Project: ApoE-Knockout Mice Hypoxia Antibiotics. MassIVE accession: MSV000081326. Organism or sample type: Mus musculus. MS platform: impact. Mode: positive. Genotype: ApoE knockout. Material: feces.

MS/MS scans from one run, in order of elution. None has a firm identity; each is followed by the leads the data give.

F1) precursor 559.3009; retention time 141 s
126.0216[424][C2H8NO3S+] 145.0997[490] 161.1324[847][C12H17+] 253.1958[719] 269.1889[534] 368.3041[491] 377.2787[999] 378.2865[641][C19H40NO6+] 379.2975[514] 395.2930[821][C19H43N2O4S+] 396.2958[581][C19H42NO7+] 429.2990[422][C22H46NaO4S+] 502.2980[843] 504.3098[545]
What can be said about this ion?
C25H48N2NaO8S+; most likely C25H48N2O8S as [M+Na]+. No structure assigned. Class: Fatty Acyls. Another ion of the same compound would help confirm this. Confidence 0.88.

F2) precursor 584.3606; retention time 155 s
88.0410[191] 107.0880[201] 130.0497[999][C5H8NO3+] 147.1147[175] 161.1301[175] 180.0335[297] 185.0981[180] 197.1354[185][C12H21S+] 351.3043[257][C26H39+] 401.2850[257] 402.2916[185][C29H38O+•] 548.3357[305] 558.0189[265] 566.3481[310][C31H52NO6S+ (loss of H2O)]
Best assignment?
Best ion formula, uncertain: C31H54NO7S+. Confidence 0.54.

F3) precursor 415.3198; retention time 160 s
85.0279[689][C4H5O2+] 107.0850[372][C8H11+] 133.1012[367][C10H13+] 144.1035[355] 145.1021[563][C11H13+] 157.0987[364] 159.1169[588][C12H15+] 161.1339[453] 171.1181[417] 173.1350[334] 213.1640[662][C16H21+] 215.1783[323][C16H23+] 254.2044[322] 397.3095[999][C27H41O2+ (loss of H2O)]
What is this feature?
Likely trihydroxycholestanoic acid, CC(CCCC(C)C1CCC2C3C(O)CC4CC(O)CCC4(C)C3CC(O)C12C)C(=O)O or a close isomer (C27H46O5, [M+H-2H2O]+). Class: Steroids and steroid derivatives. Confidence 0.81.
Structure candidates for C27H46O5 [M+H-2H2O]+, most likely first: trihydroxycholestanoic acid, CC(CCCC(C)C1CCC2C3C(O)CC4CC(O)CCC4(C)C3CC(O)C12C)C(=O)O (20%); CC(CCCC(C)C1CC(O)C2C3C(O)CC4CC(O)CCC4(C)C3CCC12C)C(=O)O (6%); CCC1C(O)C2C(CC(O)C3(C)C(C(C)CC(C)C(=O)O)CCC23)C2(C)CCC(O)CC12 (4%); something else (70%)

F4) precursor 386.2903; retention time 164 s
81.0667[91] 85.0301[148] 93.0713[111] 95.0838[578] 97.0991[94] 109.1005[828][C8H13+] 110.1035[86] 123.1163[297][C9H15+] 144.1019[315][C7H14NO2+] 165.1640[276][C12H21+] 183.1752[460][C12H23O+] 189.1637[85][C14H21+] 327.2182[138][C18H31O5+ (loss of C3H9N)] 386.2892[999][precursor]
What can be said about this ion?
C21H40NO5+; most likely C21H39NO5 as [M+H]+. No structure assigned. Confidence 0.81.

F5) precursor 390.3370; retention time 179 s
91.0531[343] 92.0563[53] 110.0689[53] 111.0722[37] 115.9610[54] 149.0247[43] 179.0314[72] 184.0929[45] 203.9568[39] 298.2743[999][C18H36NO2+ (loss of C7H8)] 299.2792[188] 347.9980[45] 373.9715[40] 390.3350[653][precursor]
What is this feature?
Best ion formula, uncertain: C25H44NO2+. Confidence 0.79.
Structure candidates, most likely first: benzyl-dimethyl-(2-oxo-2-tetradecoxyethyl)azanium, CCCCCCCCCCCCCCOC(=O)C[N+](C)(C)Cc1ccccc1 as [M]+ (16%); benzyl-bis(2-hydroxyethyl)-tetradec-13-enylazanium, C=CCCCCCCCCCCCC[N+](CCO)(CCO)Cc1ccccc1 as [M]+ (12%); CCCCCCCCCCCCC1CCC(OCc2ccccc2)C(CO)N1 as [M+H]+ (3%); something else (69%)

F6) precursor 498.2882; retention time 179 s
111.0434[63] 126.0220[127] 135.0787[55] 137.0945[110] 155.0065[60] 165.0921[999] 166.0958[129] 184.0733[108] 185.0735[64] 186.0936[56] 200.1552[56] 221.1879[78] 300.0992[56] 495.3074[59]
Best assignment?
Best ion formula, uncertain: C26H44NO6S+. This scan alone may not settle the call.

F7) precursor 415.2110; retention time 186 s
81.0706[57][C6H9+] 95.0857[181][C7H11+] 107.0848[155][C8H11+] 109.1018[69][C8H13+] 111.1164[65][C8H15+] 119.0853[999][C9H11+] 120.0871[159] 135.0800[238][C9H11O+] 147.1182[88] 161.1352[61] 193.1975[134] 201.1665[52] 211.2040[90] 212.2077[57]
Best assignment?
Best ion formula, uncertain: C24H31O6+. Confidence 0.83.

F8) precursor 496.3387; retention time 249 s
86.0950[61] 104.1052[226] 124.9993[103][C2H6O4P+] 184.0735[999][C5H15NO4P+] 185.0771[73] 258.1094[45][C8H21NO6P+] 313.2730[71][C19H37O3+] 494.4751[32] 496.3376[75][precursor]
What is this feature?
Ion formula C24H51NO7P+; adduct and structure open. This scan alone may not settle the call. Confidence 0.98.

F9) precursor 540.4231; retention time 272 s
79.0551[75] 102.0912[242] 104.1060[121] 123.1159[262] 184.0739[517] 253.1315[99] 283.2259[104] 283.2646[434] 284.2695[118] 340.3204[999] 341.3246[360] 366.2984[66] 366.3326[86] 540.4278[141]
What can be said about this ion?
By mass alone: 79.0551 C6H7+. Formula: undetermined. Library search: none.

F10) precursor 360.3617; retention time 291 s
91.0330[58] 91.0538[653][C7H7+] 92.0567[36] 119.0841[33] 145.1041[40] 156.1743[30] 185.1362[36] 268.2235[32] 268.3004[999][C18H38N+ (loss of C7H8)] 269.2364[32] 269.3035[232] 360.3615[764][precursor]
What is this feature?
Ion formula C25H46N+; adduct and structure open. Class: Benzene and substituted derivatives. This scan alone may not settle the call. Confidence 0.97.

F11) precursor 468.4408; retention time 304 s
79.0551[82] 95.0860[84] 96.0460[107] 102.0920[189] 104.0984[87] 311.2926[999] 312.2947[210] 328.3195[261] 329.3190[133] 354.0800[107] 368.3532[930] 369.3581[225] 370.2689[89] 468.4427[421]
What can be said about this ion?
Ion formula C29H58NO3+; adduct and structure open. This scan alone may not settle the call.

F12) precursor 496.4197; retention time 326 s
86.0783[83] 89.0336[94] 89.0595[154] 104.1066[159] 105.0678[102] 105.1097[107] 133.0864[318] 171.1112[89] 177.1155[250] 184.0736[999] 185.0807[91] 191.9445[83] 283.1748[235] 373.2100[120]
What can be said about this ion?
By mass alone: 133.0864 C6H13O3+, 104.1066 C5H14NO+, 89.0595 C4H9O2+. Possible markers: 133.0864 (polyethylene glycol unit), 104.1066 (choline), 89.0595 (polyethylene glycol unit). Formula: undetermined. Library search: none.

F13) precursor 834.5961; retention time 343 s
146.9830[256] 184.0729[999][C5H15NO4P+] 185.0766[113] 305.9854[83] 577.5197[68][C37H69O4+] 597.4766[103] 630.5345[66] 650.6378[108] 651.5309[205] 651.5804[93] 773.5089[140] 774.5087[83] 832.5764[108] 834.5931[130][precursor]
Identity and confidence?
Probably PC 40:6, C48H84NO8P, as [M+H]+. Confidence 0.82.

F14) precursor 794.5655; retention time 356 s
79.0551[65][C6H7+] 146.9817[365] 162.9598[65] 184.0741[999][C5H15NO4P+] 185.0736[151] 504.3235[64][C29H47NO4P+] 599.4854[64] 611.5028[72] 614.5098[73] 623.5082[148][C44H65NO+•] 737.5063[70] 782.5516[92] 792.5607[84] 794.5690[112][precursor]
Which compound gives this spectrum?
C45H81NO8P+; most likely C45H80NO8P as [M+H]+. No structure assigned. Class: Glycerophospholipids. Confidence 0.86.

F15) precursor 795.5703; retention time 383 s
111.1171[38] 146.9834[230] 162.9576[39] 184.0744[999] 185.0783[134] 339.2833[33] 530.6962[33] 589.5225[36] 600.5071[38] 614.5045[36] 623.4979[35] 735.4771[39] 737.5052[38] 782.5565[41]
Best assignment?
Best ion formula, uncertain: C45H81NO8P+. What was isolated is the M+1 isotope of that ion.
